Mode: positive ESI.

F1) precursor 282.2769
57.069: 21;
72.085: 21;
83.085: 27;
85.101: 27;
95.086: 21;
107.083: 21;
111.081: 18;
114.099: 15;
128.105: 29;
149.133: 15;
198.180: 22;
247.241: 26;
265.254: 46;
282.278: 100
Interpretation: A weak lead: FA 18:1 amide, C18H35NO, [M+H]+. Eluted at 180 s.
Peak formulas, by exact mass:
  m/z 282.278 C18H36NO+ precursor
  m/z 265.254 C18H33O+ loss of NH3
  m/z 247.241 C18H31+ loss of H2O + NH3
  m/z 149.133 C11H17+ loss of C7H19NO
  m/z 128.105 C7H14NO+ loss of C11H22
  m/z 111.081 C7H11O+ loss of C11H25N
  m/z 95.086 C7H11+ loss of C11H25NO
  m/z 85.101 C6H13+ loss of C12H23NO
  m/z 83.085 C6H11+ loss of C12H25NO
  m/z 57.069 C4H9+

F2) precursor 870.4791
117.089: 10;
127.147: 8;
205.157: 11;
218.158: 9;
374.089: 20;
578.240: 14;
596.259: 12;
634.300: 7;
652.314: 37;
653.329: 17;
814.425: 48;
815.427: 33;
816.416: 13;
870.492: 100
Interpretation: Low-mass fragments fit 127.147 C9H19+. Eluted at 184 s.

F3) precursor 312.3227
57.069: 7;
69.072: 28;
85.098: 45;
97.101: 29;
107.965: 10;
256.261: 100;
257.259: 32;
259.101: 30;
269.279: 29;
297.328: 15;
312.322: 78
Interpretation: The ion is C20H42NO+. A better scan would help confirm this. Eluted at 185 s.

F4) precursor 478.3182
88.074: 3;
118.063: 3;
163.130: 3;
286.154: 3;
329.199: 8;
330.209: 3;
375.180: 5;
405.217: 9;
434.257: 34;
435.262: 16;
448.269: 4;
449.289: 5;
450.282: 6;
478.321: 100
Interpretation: Likely formula C33H39N3 ([M+H]+, ion C33H40N3+). Eluted at 188 s.
Peak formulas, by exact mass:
  m/z 478.321 C33H40N3+ precursor
  m/z 449.289 C32H37N2+ loss of CH3N
  m/z 448.269 C31H34N3+ loss of C2H6
  m/z 434.257 C30H32N3+ loss of C3H8
  m/z 329.199 C23H25N2+ loss of C10H15N
  m/z 118.063 C8H8N+
Ranked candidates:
  38% CCN=C1C=CC(=C(c2ccc(N(CC)CC)cc2)c2ccc(N(CC)CC)cc2)c2ccccc21 as [M+H]+
  8% cascade blue, CCNc1cc(C(=C2C=CC(=[N+](CC)CC)C=C2)c2ccc(N(CC)CC)cc2)cc2ccccc12 as [M]+
  3% CCN(CC)c1ccc(C(=C2C=CC(=[N+](CC)CC)c3ccccc32)c2ccc(N(C)C)cc2)cc1 as [M]+
  51% something else

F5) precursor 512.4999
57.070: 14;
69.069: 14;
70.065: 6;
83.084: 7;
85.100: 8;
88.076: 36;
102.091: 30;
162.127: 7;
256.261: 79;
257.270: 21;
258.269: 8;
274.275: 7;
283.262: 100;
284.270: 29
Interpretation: Tentative composition C32H66NO3+. A better scan would help confirm this. Eluted at 189 s.
Peak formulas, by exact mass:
  m/z 283.262 C18H35O2+
  m/z 274.275 C16H36NO2+
  m/z 256.261 C16H34NO+
  m/z 162.127 C11H16N+
  m/z 102.091 C5H12NO+
  m/z 88.076 C4H10NO+
  m/z 85.100 C6H13+
  m/z 83.084 C6H11+
  m/z 70.065 C4H8N+
  m/z 69.069 C5H9+
  m/z 57.070 C4H9+

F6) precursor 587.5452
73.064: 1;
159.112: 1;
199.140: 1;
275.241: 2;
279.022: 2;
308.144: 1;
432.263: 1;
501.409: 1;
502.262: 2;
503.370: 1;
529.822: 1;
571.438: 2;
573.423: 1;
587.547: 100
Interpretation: The ion is C36H72N2NaO2+. This ion alone may not settle the call. Eluted at 190 s.

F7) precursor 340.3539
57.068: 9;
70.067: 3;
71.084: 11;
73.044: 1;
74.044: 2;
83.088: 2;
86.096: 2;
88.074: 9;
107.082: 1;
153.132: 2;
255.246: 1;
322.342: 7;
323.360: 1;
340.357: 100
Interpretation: Likely formula C22H45NO ([M+H]+, ion C22H46NO+). A better scan would help confirm this. Eluted at 192 s.
Peak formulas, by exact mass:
  m/z 340.357 C22H46NO+ precursor
  m/z 88.074 C4H10NO+
  m/z 86.096 C5H12N+
  m/z 71.084 C5H11+
  m/z 70.067 C4H8N+
  m/z 57.068 C4H9+
Ranked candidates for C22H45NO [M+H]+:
  11% N-octadecylbutanamide, CCCCCCCCCCCCCCCCCCNC(=O)CCC
  9% N-butyloctadecanamide, CCCCCCCCCCCCCCCCCC(=O)NCCCC
  4% Docosanamide, CCCCCCCCCCCCCCCCCCCCCC(N)=O
  76% something else

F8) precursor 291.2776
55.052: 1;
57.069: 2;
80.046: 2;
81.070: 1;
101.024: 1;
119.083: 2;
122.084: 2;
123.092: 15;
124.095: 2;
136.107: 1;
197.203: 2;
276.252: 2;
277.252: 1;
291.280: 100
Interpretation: Low-mass fragments fit 123.092 C7H11N2+, 81.070 C6H9+, 57.069 C4H9+. Candidate ion formulas, none certain: C19H35N2+, score 0.24. Eluted at 196 s.

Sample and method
Organism: Antarctic bacteria
Acquired on: Agilent QTOF
Preparation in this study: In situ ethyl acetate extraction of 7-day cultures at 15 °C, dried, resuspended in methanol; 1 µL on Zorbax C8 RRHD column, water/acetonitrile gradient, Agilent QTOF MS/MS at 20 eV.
Sample: treatment: untreated control; medium: YES
Project: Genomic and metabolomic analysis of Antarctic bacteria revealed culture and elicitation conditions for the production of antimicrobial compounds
